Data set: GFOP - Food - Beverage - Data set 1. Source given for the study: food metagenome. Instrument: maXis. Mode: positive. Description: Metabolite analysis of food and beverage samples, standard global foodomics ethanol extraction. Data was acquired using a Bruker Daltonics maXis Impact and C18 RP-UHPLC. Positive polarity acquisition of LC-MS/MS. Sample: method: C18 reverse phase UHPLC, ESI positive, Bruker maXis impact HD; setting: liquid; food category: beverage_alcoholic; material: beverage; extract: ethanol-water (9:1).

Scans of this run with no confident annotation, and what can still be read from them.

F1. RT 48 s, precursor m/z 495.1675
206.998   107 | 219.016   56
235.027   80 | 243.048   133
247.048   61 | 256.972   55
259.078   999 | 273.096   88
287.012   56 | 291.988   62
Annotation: No formula scored well. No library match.

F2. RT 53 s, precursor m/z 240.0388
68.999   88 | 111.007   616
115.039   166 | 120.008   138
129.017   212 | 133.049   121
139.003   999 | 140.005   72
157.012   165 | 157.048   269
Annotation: Fragments with one fitting formula: 111.007 C5H3O3+. No formula scored well. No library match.

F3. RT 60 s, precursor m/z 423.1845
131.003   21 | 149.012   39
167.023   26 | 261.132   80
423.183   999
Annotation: Ion formula probably C17H28N4NaO7+. This ion alone may not settle the call.
Annotated peaks: m/z 423.183 C17H28N4NaO7+ (precursor); m/z 261.132 C11H18N4NaO2+

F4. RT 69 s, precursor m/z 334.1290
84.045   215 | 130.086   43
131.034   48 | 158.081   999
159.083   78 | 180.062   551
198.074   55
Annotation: Fragments with one fitting formula: 158.081 C7H12NO3+. Ranked ion formulas (unconfirmed): C12H25NNaO6S+ (score 0.09, explains 73%). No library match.

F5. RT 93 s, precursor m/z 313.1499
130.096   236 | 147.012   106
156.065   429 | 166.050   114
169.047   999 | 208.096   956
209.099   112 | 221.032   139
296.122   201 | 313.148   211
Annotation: Neutral losses: NH3 to 296.122. Fragments with one fitting formula: 156.065 C7H10NO3+. No formula scored well. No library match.

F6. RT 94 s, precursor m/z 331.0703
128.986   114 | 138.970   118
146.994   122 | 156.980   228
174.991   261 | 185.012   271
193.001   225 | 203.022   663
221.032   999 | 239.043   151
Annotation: Reads as metal adduct ion.

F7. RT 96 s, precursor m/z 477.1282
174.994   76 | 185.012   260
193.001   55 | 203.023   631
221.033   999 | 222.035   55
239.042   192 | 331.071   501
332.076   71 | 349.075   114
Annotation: Reads as metal adduct ion.

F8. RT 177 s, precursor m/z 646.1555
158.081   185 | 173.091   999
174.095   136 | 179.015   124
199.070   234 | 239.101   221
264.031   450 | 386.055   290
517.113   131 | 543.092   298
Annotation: Neutral losses: C5H7NO3 to 517.113. Fragments with one fitting formula: 173.091 C7H13N2O3+, 158.081 C7H12NO3+. No formula scored well. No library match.

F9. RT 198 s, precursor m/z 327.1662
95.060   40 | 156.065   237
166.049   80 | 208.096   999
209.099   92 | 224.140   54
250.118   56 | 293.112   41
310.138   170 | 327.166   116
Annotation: Neutral losses: NH3 to 310.138. Ranked ion formulas (unconfirmed): C14H23N4O5+ (score 0.86, explains 74%). The first would be C14H22N4O5 as [M+H]+. Assuming C14H23N4O5+: assigned ions: 310.138 C14H20N3O5+, 250.118 C12H16N3O3+, 208.096 C11H14NO3+, 166.049 C8H8NO3+, 156.065 C7H10NO3+, 95.060 C5H7N2+. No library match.

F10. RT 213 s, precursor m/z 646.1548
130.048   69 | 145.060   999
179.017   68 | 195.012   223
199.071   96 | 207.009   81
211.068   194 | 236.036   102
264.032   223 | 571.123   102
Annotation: Neutral losses: C2H5NO2 to 571.123. Fragments with one fitting formula: 145.060 C5H9N2O3+. No formula scored well. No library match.

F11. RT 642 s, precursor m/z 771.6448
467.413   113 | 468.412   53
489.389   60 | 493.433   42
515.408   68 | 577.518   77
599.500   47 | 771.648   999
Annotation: The ion is C47H88NaO6+.
